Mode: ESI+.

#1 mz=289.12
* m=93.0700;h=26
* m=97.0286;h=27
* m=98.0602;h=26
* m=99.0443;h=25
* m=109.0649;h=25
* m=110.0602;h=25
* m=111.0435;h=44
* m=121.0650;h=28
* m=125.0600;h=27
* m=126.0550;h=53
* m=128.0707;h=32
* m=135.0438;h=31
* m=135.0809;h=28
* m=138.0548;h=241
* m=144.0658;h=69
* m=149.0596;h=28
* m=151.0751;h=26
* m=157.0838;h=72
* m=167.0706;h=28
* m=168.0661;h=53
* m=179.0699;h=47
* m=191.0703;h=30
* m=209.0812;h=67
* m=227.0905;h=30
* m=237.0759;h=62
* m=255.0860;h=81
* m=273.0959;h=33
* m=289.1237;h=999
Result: Fragments with one fitting formula: 144.0658 C6H10NO3+, 93.0700 C7H9+. Formula: undetermined. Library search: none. tR 2.1 min.

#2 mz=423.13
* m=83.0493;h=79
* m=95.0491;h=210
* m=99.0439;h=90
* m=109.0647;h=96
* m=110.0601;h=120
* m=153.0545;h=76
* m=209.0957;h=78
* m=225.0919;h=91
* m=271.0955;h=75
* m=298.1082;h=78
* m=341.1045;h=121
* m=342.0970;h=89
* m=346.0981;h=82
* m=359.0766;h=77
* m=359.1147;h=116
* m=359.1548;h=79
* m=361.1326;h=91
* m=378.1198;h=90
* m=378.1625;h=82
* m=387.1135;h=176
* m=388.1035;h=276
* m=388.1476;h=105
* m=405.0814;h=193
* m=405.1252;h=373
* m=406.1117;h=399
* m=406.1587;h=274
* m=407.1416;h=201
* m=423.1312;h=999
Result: Formula: undetermined. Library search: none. tR 2.1 min.

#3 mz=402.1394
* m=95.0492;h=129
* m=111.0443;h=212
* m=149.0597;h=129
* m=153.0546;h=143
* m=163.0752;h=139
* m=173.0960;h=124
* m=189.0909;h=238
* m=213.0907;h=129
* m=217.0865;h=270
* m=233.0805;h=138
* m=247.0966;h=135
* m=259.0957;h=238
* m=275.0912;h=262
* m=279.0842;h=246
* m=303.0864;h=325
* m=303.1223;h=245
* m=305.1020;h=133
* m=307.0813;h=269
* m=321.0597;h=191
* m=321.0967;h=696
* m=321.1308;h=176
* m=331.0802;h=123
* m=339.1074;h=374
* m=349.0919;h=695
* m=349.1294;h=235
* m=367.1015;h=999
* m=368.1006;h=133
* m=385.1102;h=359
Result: Formula: undetermined. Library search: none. tR 2.1 min.

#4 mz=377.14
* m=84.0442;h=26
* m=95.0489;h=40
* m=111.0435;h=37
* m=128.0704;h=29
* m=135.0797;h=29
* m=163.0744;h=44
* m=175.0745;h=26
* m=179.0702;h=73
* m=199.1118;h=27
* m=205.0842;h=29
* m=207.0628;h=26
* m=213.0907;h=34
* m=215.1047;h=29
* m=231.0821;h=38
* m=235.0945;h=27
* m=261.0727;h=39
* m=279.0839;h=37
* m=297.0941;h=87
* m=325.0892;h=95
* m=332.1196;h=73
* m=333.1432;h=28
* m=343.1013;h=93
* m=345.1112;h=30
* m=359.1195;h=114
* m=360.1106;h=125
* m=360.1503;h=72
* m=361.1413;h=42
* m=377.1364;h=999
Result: Formula: undetermined. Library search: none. tR 2.2 min.

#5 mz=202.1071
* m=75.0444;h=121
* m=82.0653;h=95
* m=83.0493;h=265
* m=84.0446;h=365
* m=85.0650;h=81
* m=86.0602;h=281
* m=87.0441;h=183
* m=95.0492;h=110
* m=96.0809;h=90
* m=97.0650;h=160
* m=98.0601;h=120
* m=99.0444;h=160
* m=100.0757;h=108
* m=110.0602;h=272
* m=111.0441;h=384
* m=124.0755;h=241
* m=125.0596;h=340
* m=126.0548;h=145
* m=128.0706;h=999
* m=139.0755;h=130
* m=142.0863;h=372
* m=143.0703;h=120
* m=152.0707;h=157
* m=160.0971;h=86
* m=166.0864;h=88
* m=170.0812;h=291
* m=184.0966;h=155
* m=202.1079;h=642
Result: Fragments with one fitting formula: 96.0809 C6H10N+, 87.0441 C4H7O2+, 86.0602 C4H8NO+, 84.0446 C4H6NO+, 82.0653 C5H8N+, 75.0444 C3H7O2+. Formula: undetermined. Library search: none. tR 2.2 min.

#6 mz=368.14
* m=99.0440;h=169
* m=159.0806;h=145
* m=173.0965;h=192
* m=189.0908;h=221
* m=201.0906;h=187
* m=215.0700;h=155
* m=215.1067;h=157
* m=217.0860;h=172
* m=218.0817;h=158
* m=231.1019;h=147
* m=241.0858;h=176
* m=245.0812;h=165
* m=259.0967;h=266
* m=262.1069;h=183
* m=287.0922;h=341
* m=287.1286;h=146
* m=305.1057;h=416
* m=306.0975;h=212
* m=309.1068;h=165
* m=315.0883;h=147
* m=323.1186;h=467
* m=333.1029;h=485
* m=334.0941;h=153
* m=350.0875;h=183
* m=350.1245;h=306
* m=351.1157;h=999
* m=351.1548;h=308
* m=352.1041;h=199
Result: Formula: undetermined. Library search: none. tR 2.2 min.

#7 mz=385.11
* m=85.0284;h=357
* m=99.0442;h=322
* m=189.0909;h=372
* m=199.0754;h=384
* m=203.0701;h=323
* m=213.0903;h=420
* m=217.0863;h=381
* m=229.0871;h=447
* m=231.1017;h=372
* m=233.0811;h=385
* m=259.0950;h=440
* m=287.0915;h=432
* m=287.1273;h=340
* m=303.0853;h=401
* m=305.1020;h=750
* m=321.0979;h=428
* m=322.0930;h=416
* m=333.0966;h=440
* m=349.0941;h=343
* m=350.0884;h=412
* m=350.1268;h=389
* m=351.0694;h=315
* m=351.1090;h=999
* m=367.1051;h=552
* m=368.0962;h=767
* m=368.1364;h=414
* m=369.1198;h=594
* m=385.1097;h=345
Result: Fragments with one fitting formula: 85.0284 C4H5O2+. Formula: undetermined. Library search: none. tR 2.3 min.

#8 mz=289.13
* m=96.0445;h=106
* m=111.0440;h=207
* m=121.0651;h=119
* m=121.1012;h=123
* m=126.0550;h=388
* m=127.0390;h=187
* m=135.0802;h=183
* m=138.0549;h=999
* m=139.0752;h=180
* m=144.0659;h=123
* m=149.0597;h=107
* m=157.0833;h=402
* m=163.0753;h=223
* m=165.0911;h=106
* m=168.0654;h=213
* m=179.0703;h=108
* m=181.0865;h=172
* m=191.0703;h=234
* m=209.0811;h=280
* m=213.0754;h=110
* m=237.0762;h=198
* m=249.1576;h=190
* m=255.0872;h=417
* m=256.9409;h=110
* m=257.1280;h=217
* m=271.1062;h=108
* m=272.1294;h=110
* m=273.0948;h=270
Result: Fragments with one fitting formula: 144.0659 C6H10NO3+, 121.1012 C9H13+. Formula: undetermined. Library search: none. tR 2.4 min.

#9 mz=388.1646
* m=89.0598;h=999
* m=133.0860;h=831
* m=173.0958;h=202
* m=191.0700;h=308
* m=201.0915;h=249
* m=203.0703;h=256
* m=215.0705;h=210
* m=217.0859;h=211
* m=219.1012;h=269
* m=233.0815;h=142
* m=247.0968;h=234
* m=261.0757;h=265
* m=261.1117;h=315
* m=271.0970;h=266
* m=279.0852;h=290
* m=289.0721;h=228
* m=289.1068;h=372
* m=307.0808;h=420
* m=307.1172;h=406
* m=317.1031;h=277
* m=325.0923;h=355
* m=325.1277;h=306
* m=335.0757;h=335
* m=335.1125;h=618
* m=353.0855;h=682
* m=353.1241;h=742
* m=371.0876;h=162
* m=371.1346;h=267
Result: Fragments with one fitting formula: 89.0598 C4H9O2+. Formula: undetermined. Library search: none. tR 2.5 min.

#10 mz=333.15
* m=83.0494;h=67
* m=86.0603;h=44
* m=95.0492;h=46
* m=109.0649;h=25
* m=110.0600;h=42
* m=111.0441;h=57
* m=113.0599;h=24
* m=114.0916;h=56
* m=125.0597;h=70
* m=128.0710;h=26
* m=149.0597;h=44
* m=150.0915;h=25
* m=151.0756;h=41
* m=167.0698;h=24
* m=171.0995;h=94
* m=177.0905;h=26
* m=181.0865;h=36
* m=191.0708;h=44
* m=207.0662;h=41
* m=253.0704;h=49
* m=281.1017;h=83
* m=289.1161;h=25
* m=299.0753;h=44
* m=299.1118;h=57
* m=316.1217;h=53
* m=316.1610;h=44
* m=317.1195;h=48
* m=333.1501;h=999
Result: Fragments with one fitting formula: 86.0603 C4H8NO+. Formula: undetermined. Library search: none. tR 2.6 min.

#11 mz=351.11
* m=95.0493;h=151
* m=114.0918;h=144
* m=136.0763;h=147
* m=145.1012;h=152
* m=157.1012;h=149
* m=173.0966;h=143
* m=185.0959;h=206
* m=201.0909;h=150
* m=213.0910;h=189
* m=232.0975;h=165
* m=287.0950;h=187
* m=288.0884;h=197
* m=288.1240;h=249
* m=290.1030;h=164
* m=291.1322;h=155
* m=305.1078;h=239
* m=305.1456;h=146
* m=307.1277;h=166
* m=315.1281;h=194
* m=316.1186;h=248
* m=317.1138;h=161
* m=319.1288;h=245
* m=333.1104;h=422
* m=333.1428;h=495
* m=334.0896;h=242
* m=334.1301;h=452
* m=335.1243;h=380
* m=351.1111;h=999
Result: Fragments with one fitting formula: 157.1012 C12H13+, 145.1012 C11H13+. Formula: undetermined. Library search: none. tR 2.7 min.

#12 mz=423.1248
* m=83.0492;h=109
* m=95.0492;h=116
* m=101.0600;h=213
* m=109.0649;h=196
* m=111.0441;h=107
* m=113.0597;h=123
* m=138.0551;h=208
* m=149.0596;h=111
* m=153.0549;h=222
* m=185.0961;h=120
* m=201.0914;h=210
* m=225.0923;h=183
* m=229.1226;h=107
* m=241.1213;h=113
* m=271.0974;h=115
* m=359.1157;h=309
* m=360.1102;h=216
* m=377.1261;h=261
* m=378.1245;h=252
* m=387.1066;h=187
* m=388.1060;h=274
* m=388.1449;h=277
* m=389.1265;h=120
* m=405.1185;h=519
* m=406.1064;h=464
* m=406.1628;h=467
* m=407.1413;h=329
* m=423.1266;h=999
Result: Formula: undetermined. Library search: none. tR 2.8 min.

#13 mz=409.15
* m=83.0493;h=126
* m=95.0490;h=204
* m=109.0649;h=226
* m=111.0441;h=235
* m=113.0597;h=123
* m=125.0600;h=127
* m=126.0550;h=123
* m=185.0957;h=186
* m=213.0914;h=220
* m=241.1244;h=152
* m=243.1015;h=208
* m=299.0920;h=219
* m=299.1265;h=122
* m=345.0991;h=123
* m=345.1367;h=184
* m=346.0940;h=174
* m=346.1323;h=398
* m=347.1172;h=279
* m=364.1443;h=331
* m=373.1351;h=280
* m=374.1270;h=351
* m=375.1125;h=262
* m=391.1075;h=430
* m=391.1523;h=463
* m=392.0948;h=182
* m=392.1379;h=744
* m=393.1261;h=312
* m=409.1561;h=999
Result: Formula: undetermined. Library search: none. tR 2.8 min.

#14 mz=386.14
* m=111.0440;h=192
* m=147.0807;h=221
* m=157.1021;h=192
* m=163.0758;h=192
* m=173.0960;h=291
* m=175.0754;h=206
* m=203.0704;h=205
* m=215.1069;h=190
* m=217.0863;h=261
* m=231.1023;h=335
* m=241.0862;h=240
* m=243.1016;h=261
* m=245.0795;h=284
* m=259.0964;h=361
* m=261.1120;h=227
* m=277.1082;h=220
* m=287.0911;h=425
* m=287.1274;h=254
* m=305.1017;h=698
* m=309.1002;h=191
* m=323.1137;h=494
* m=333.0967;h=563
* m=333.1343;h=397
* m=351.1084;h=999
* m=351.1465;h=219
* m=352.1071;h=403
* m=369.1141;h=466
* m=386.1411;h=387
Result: Likely calcium adduct ion: CaC17H29NO4Cl+. tR 2.8 min.

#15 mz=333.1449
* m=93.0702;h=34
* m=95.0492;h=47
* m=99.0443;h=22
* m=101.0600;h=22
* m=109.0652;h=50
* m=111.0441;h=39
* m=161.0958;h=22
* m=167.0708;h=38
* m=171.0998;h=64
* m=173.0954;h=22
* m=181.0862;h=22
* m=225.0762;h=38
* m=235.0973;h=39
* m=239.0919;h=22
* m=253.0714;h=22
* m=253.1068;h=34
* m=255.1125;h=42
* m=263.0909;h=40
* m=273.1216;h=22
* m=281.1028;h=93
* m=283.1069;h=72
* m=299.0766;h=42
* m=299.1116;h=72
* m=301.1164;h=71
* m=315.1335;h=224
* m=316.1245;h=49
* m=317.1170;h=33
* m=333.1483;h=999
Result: Fragments with one fitting formula: 93.0702 C7H9+. Formula: undetermined. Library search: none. tR 2.9 min.

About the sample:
Source given for the study: environmental samples
Mass spectrometer: Q Exactive
Preparation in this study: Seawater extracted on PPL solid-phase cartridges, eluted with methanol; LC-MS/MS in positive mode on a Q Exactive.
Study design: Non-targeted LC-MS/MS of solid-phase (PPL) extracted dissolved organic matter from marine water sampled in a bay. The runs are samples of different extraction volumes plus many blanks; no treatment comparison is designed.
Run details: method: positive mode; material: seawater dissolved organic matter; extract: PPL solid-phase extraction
Project: Marine DOM Hawaii K-Bay Survey
